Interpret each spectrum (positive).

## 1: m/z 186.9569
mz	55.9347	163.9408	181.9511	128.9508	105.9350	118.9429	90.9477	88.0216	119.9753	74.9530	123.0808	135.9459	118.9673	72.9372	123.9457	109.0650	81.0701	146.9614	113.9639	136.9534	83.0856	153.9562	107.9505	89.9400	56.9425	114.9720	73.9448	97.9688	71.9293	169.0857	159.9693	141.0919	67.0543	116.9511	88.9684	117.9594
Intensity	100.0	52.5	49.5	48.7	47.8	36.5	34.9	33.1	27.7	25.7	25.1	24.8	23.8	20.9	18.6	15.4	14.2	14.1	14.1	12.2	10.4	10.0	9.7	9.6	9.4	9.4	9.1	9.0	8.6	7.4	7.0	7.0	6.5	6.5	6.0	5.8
Reads as inorganic or metal-containing ion. Confidence 0.80. Observed at 3.1 min.

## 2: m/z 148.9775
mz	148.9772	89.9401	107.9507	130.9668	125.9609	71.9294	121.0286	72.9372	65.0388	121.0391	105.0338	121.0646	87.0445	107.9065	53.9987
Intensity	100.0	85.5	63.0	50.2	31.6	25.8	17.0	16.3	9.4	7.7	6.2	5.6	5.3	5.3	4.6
Reads as inorganic or metal-containing ion. Confidence 0.80. Observed at 3.1 min.

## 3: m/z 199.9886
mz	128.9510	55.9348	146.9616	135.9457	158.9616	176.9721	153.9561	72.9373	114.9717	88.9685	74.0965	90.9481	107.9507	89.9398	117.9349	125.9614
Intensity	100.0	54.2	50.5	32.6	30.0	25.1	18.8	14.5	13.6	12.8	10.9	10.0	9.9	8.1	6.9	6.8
Reads as inorganic or metal-containing ion. Confidence 0.80. Observed at 3.1 min.

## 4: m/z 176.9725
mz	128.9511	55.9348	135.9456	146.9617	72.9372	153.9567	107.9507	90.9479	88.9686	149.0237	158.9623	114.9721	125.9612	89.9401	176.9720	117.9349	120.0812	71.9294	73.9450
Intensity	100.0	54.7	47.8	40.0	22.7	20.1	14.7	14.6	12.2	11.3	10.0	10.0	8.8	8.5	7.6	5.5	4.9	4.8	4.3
Reads as inorganic or metal-containing ion. Confidence 0.80. Observed at 3.1 min.

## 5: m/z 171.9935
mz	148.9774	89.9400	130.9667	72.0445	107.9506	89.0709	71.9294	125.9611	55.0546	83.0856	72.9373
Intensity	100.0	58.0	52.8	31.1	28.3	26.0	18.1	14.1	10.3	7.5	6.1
Reads as inorganic or metal-containing ion. Confidence 0.80. Observed at 3.1 min.

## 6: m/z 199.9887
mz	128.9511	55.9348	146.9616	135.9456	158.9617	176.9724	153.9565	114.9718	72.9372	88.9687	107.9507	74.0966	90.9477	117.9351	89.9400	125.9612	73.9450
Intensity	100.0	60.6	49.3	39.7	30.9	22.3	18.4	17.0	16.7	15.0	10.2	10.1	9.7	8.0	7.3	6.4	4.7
Reads as inorganic or metal-containing ion. Confidence 0.80. Observed at 3.1 min.

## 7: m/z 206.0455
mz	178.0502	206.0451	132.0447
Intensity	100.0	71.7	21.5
Losses from the precursor: CO to 178.0502, C2H2O3 to 132.0447. Likely xanthurenic acid, O=C(O)c1cc(O)c2cccc(O)c2n1 (C10H7NO4, [M+H]+). Class: Quinolines and derivatives. Confidence 0.73. Observed at 3.2 min.
Ranked candidates for C10H7NO4 [M+H]+: xanthurenic acid, O=C(O)c1cc(O)c2cccc(O)c2n1, p=73%; other, p=27%

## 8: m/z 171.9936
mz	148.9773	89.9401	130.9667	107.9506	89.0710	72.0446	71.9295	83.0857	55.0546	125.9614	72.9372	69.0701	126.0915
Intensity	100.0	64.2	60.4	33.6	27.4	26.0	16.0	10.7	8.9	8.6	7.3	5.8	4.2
Reads as inorganic or metal-containing ion. Confidence 0.80. Observed at 3.2 min.

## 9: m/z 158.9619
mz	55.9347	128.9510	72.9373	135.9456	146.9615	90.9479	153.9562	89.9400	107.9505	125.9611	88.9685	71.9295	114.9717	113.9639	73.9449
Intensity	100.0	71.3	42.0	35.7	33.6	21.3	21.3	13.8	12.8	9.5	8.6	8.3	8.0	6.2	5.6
Reads as inorganic or metal-containing ion. Confidence 0.80. Observed at 3.2 min.

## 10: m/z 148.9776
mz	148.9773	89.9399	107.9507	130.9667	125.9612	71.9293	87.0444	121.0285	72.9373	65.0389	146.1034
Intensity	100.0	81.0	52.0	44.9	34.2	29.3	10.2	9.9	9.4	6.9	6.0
Reads as inorganic or metal-containing ion. Confidence 0.80. Observed at 3.2 min.

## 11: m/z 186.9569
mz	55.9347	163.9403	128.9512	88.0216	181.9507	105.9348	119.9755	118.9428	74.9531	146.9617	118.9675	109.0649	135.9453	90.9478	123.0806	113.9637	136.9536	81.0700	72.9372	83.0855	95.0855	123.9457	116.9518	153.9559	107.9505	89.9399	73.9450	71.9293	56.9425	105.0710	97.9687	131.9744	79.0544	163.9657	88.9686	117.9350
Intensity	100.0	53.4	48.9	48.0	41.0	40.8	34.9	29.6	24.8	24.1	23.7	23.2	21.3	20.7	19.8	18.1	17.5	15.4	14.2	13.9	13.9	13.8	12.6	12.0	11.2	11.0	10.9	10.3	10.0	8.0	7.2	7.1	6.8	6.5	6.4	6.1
Reads as inorganic or metal-containing ion. Confidence 0.80. Observed at 3.2 min.

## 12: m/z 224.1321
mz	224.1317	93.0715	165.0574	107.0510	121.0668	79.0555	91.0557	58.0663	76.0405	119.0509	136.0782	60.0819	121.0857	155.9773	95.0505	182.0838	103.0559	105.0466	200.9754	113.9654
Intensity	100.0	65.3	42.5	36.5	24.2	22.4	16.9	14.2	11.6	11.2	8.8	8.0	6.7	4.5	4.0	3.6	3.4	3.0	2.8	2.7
Losses from the precursor: C3H9N to 165.0574. Fragments with one fitting formula: 121.0857 C5H13O3+. No formula scored well. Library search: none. Observed at 3.2 min.

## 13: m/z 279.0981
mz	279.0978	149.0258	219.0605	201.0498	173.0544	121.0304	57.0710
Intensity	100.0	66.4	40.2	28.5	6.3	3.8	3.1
Losses from the precursor: C6H6 to 201.0498. Best ion formula, uncertain: C13H15N2O5+. The call may need more than this one scan. Confidence 0.74. Observed at 3.2 min.

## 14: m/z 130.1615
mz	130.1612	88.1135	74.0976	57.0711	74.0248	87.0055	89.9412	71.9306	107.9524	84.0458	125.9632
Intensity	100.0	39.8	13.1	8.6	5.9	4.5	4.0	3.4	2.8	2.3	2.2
Losses from the precursor: C3H6 to 88.1135, C4H8 to 74.0976. No formula scored well. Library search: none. Observed at 3.2 min.

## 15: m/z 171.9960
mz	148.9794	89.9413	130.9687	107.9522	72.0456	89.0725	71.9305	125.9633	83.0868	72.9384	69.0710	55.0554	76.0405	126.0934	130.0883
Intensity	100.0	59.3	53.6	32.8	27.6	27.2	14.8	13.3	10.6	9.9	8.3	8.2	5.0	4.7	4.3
Reads as inorganic or metal-containing ion. Confidence 0.80. Observed at 3.2 min.

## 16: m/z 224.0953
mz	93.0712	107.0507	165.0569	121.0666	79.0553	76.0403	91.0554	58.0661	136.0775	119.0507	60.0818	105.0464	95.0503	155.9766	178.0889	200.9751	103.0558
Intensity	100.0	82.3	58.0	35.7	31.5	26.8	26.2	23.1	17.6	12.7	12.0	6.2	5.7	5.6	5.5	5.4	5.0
Fragments with one fitting formula: 76.0403 C2H6NO2+, 60.0818 C3H10N+, 58.0661 C3H8N+. No formula scored well. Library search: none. Observed at 3.2 min.

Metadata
Organism: Mus musculus
Mass spectrometer: Q Exactive
Data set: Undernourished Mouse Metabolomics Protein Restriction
